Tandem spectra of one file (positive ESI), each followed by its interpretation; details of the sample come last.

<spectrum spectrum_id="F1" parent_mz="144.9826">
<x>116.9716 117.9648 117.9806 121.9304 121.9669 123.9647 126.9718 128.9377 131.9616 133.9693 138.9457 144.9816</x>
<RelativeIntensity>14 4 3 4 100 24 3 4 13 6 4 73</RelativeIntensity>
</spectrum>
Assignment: Likely inorganic or metal-containing ion. Estimated probability 0.80. Elutes at 13.4 min.

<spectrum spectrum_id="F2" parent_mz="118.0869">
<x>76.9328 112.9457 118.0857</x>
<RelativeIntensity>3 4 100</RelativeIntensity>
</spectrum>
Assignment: Ion formula probably C5H12NO2+. A better scan would help confirm this. Elutes at 13.1 min.

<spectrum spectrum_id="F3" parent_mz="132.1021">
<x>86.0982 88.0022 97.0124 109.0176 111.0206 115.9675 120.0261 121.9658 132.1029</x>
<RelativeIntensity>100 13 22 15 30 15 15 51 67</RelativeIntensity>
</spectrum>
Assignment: The ion is C6H14NO2+. A better scan would help confirm this. Elutes at 13.7 min.

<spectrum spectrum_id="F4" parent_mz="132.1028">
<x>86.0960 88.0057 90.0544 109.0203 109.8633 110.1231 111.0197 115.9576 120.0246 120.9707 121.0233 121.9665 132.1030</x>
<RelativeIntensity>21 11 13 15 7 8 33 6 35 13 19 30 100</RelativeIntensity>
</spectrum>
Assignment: The ion is C6H14NO2+. A better scan would help confirm this. Much of the strong signal is not assigned to this ion. Elutes at 13.8 min.

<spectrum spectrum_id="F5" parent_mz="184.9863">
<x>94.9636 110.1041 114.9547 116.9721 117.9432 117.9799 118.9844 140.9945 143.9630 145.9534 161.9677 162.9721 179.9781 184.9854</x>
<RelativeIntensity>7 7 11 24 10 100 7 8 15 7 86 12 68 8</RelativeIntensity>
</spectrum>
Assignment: Likely inorganic or metal-containing ion. Estimated probability 0.80. Elutes at 13.4 min.

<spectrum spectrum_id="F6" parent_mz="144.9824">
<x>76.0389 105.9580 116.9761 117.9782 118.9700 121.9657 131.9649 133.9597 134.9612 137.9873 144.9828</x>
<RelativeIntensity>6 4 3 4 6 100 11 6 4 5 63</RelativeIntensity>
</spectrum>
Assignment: Likely inorganic or metal-containing ion. Estimated probability 0.80. Elutes at 13.4 min.

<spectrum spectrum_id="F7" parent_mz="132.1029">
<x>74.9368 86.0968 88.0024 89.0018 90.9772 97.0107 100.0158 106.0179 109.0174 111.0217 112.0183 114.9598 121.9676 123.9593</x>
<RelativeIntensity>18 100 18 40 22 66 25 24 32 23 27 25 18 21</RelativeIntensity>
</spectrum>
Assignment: Ion C6H14NO2+, likely [M+H]+ of C6H13NO2; structure open. Much of the strong signal is not assigned to this ion. Elutes at 13.6 min.

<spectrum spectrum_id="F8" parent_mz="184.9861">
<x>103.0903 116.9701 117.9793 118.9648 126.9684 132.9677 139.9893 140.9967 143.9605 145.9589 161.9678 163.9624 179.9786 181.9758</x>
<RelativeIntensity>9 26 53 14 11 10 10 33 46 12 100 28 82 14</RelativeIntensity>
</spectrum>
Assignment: Likely inorganic or metal-containing ion. Estimated probability 0.80. Elutes at 13.4 min.

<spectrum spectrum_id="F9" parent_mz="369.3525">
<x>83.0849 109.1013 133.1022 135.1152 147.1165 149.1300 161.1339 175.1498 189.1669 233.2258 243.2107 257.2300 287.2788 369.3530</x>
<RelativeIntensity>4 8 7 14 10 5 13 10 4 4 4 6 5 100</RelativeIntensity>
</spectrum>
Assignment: The ion is C27H45+. Elutes at 13.1 min.

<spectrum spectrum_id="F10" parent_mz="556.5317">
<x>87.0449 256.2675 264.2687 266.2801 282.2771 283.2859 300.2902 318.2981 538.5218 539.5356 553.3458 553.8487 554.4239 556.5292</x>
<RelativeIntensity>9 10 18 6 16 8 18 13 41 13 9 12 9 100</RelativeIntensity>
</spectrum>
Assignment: A weak lead: Cer 34:0;O3, C34H69NO4, [M+H]+. Elutes at 13.1 min.

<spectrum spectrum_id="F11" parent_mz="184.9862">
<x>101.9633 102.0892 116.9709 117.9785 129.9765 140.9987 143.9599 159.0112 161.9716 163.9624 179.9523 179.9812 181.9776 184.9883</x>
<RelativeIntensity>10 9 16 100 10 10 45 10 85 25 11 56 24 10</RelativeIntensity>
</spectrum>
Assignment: Likely inorganic or metal-containing ion. Estimated probability 0.80. Elutes at 12.8 min.

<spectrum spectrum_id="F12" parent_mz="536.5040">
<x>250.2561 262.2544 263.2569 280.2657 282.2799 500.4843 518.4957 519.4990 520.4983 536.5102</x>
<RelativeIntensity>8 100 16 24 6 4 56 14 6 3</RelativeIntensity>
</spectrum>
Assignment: Candidate ion formulas, none certain: C34H66NO3+, score 0.96. If right, neutral C34H65NO3, [M+H]+. If C34H66NO3+: fragment formulas: 518.4957 C34H64NO2+, 500.4843 C34H62NO+, 282.2799 C18H36NO+, 262.2544 C18H32N+. Precursor loses H2O to 518.4957. Elutes at 12.9 min.

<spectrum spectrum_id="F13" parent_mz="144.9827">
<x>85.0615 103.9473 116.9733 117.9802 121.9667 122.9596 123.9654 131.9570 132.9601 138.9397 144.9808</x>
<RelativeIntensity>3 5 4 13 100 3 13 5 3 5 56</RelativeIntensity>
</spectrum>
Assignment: Likely inorganic or metal-containing ion. Estimated probability 0.80. Elutes at 13.4 min.

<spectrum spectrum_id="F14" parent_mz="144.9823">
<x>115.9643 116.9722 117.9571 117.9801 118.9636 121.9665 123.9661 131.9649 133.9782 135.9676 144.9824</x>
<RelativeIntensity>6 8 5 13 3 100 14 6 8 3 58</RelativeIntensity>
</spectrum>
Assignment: Likely inorganic or metal-containing ion. Estimated probability 0.80. Elutes at 12.9 min.

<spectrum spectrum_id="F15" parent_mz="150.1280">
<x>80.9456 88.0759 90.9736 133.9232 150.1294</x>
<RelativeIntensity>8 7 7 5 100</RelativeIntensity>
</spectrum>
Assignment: Ion formula probably C10H16N+. Elutes at 13.5 min.

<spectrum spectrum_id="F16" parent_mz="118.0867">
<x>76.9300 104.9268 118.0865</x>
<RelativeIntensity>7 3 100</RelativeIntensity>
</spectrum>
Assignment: Ion formula probably C5H12NO2+. A better scan would help confirm this. Elutes at 12.5 min.

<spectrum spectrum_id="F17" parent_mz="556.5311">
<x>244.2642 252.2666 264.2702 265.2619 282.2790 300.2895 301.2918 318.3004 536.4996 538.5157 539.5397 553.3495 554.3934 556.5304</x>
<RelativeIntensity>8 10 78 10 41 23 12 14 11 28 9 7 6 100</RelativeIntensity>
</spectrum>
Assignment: A weak lead: Cer 34:0;O3, C34H69NO4, [M+H]+. A better scan would help confirm this. Estimated probability 0.59. Elutes at 13.1 min.
Assigned peaks: m/z 556.5304 precursor; m/z 318.3004 C18H40NO3+; m/z 300.2895 C18H38NO2+; m/z 282.2790 C18H36NO+; m/z 264.2702 C18H34N+; m/z 244.2642 C15H34NO+

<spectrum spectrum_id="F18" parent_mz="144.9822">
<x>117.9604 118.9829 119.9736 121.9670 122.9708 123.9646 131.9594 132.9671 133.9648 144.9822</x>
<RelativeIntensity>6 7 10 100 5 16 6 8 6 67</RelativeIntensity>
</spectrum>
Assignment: Likely inorganic or metal-containing ion. Estimated probability 0.80. Elutes at 12.9 min.

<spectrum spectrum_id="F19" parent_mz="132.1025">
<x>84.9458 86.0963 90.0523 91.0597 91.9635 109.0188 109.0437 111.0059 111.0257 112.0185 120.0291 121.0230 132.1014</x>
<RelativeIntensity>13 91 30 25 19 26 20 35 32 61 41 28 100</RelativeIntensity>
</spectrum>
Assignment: Ion C6H14NO2+, likely [M+H]+ of C6H13NO2; structure open. Much of the strong signal is not assigned to this ion. Elutes at 13.9 min.

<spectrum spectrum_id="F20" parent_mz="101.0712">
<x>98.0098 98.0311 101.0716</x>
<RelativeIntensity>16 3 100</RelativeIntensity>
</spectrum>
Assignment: Ion formula probably C4H9N2O+. A better scan would help confirm this. Elutes at 13.3 min.

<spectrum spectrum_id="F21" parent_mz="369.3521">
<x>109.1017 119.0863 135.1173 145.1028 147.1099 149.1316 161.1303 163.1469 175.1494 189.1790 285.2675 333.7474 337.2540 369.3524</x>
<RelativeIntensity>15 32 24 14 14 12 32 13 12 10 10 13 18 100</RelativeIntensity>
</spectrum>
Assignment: The ion is C27H45+. Elutes at 13.1 min.

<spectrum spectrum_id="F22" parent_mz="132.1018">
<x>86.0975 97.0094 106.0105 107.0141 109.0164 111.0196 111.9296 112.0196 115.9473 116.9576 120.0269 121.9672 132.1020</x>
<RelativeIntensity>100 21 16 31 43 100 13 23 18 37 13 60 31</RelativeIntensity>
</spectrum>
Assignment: Ion C6H14NO2+, likely [M+H]+ of C6H13NO2; structure open. Much of the strong signal is not assigned to this ion. Elutes at 13.4 min.

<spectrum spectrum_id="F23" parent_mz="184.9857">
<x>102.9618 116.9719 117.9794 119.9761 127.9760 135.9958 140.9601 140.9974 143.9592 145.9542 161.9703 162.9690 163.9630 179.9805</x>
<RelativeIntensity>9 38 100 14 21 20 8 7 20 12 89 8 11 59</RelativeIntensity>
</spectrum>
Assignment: Likely inorganic or metal-containing ion. Estimated probability 0.80. Elutes at 13.4 min.

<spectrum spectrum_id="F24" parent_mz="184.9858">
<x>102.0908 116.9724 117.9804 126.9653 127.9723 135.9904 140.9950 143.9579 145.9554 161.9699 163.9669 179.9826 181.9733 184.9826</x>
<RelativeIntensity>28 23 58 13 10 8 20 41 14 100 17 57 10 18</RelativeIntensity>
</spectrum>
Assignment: Likely inorganic or metal-containing ion. Estimated probability 0.80. Elutes at 13.9 min.

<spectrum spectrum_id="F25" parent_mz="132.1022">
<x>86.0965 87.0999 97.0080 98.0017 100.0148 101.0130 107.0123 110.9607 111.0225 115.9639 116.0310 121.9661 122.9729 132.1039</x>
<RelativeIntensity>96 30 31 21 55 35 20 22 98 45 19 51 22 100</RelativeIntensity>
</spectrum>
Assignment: Precursor loses CH2O2 to 86.0965. By mass alone: 86.0965 C5H12N+. Often a marker: 86.0965 (leucine or isoleucine immonium); isomers are possible. Elutes at 13.9 min.

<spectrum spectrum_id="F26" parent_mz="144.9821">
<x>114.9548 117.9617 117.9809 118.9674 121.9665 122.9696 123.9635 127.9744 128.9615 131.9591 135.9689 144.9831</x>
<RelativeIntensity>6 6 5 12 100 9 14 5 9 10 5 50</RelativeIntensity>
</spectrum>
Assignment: Likely inorganic or metal-containing ion. Estimated probability 0.80. Elutes at 12.9 min.

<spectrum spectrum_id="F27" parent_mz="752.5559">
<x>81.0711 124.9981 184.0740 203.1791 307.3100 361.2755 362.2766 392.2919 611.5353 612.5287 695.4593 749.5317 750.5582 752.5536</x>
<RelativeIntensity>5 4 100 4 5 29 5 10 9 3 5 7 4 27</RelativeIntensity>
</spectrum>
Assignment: The ion is C43H79NO7P+. A better scan would help confirm this. Estimated probability 0.90. Elutes at 12.7 min.
Assigned peaks: m/z 752.5536 precursor; m/z 392.2919 C20H43NO4P+; m/z 361.2755 C23H37O3+; m/z 184.0740 C5H15NO4P+

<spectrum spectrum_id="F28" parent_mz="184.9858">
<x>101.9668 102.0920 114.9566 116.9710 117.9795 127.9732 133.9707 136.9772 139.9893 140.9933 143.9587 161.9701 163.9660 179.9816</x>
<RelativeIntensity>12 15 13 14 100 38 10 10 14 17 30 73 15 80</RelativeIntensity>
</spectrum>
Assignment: Likely inorganic or metal-containing ion. Estimated probability 0.80. Elutes at 12.8 min.

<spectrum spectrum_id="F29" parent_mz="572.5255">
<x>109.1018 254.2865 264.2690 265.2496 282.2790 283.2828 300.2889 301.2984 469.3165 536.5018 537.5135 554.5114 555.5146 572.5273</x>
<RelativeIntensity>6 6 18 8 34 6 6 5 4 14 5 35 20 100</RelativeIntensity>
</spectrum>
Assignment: Ion formula probably C34H70NO5+. Elutes at 12.6 min.

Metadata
Source: Mus musculus
MS platform: Bruker impact HD (Q-TOF)
Preparation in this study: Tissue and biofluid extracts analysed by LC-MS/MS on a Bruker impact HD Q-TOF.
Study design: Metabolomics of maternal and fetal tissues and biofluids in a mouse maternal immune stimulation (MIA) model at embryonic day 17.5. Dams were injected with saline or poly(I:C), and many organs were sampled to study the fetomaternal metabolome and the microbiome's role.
Material: fetal intestine
Treatment: saline (vehicle control)
Time: embryonic day 17.5
Data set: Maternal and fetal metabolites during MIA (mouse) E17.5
Tags: Microbiome, pregnancy, fetomaternal
MassIVE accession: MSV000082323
